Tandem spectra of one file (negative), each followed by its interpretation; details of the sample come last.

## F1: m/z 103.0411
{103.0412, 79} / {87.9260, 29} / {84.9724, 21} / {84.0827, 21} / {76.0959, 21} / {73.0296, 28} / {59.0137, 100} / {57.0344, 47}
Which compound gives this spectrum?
No confident match or formula. RT = 1409 s Energy setting: 53.

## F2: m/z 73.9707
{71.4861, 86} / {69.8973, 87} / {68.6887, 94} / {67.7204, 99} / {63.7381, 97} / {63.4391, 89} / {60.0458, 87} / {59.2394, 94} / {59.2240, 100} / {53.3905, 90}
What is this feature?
Reads as inorganic or metal-containing ion. Estimated probability 0.65. RT = 1463 s Energy setting: 53.

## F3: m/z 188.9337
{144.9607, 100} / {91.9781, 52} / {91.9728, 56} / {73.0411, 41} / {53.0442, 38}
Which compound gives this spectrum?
Reads as inorganic or metal-containing ion. Estimated probability 0.65. The spectrum may be mixed. RT = 1492 s Energy setting: 53.

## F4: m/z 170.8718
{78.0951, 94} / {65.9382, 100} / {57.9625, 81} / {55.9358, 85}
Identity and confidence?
Reads as inorganic or metal-containing ion. Estimated probability 0.65. The spectrum may be mixed. RT = 1512 s Energy setting: 53.

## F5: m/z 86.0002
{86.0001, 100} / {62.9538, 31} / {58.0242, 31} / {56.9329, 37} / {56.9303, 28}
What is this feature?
Reads as inorganic or metal-containing ion. Estimated probability 0.65. RT = 1551 s Energy setting: 53.

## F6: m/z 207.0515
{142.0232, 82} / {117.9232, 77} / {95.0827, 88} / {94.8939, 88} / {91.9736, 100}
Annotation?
Best ion formula, uncertain: C8H15O2S2-. Some main peaks are unassigned, so the spectrum may be mixed. RT = 1558 s Energy setting: 53.

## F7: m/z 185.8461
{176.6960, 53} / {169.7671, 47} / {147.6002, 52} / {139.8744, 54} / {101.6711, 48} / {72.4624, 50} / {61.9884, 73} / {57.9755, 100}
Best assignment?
Reads as inorganic or metal-containing ion. Estimated probability 0.80. The spectrum may be mixed. RT = 1578 s Energy setting: 53.

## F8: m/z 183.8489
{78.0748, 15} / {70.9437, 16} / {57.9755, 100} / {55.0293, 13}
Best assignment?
Reads as inorganic or metal-containing ion. Estimated probability 0.65. RT = 1597 s Energy setting: 53.

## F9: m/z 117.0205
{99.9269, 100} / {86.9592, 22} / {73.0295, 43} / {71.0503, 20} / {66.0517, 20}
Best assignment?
Unknown. The spectrum may be mixed. RT = 1621 s Energy setting: 53.

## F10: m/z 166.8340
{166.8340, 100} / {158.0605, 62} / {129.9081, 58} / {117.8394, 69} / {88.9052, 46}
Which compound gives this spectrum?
Reads as inorganic or metal-containing ion. Estimated probability 0.65. RT = 1627 s Energy setting: 53.

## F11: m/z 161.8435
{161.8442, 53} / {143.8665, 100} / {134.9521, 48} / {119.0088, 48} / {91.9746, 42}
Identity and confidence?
Reads as inorganic or metal-containing ion. Estimated probability 0.65. The spectrum may be mixed. RT = 1668 s Energy setting: 53.

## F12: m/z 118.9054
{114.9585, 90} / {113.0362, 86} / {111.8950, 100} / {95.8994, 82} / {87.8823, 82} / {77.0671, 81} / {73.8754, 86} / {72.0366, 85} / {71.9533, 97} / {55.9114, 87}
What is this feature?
Reads as inorganic or metal-containing ion. Estimated probability 0.65. RT = 1694 s Energy setting: 53.

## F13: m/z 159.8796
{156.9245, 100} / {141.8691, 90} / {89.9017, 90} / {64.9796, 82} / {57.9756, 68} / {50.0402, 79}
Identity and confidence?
Reads as inorganic or metal-containing ion. Estimated probability 0.65. RT = 1731 s Energy setting: 53.

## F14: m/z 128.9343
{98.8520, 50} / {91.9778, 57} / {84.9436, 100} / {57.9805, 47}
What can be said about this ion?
Reads as inorganic or metal-containing ion. Estimated probability 0.65. RT = 1789 s Energy setting: 53.

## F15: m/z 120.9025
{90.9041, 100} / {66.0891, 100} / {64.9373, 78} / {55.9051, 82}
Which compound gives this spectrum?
Reads as inorganic or metal-containing ion. Estimated probability 0.65. RT = 1818 s Energy setting: 53.

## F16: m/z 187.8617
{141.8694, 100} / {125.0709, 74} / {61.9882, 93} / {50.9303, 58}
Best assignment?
Reads as inorganic or metal-containing ion. Estimated probability 0.65. RT = 1825 s Energy setting: 53.

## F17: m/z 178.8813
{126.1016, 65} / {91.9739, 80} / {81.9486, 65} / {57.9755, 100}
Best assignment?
Reads as inorganic or metal-containing ion. Estimated probability 0.65. RT = 1839 s Energy setting: 53.

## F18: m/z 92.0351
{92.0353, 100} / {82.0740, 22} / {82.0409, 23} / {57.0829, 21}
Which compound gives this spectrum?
Best ion formula, uncertain: C2H6NO3-. RT = 1856 s Energy setting: 53.

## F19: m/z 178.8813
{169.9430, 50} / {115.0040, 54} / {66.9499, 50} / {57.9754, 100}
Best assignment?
Reads as inorganic or metal-containing ion. Estimated probability 0.65. RT = 1889 s Energy setting: 53.

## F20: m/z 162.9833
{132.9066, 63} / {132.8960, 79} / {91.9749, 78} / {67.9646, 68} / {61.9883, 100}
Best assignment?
Reads as inorganic or metal-containing ion. Estimated probability 0.65. The spectrum may be mixed. RT = 1921 s Energy setting: 53.

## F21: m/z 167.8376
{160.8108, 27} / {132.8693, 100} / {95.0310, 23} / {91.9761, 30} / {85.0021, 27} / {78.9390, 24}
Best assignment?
Reads as inorganic or metal-containing ion. Estimated probability 0.65. RT = 1980 s Energy setting: 53.

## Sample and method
Organism: Rattus norvegicus
Instrument: Thermo Q Exactive Orbitrap
Dose: 15 mg/kg/day
Treatment: fluoxetine
Health: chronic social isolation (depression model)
Time: 3 weeks treatment
Material: serum
Sample: group: Chronic social isolation
Dataset: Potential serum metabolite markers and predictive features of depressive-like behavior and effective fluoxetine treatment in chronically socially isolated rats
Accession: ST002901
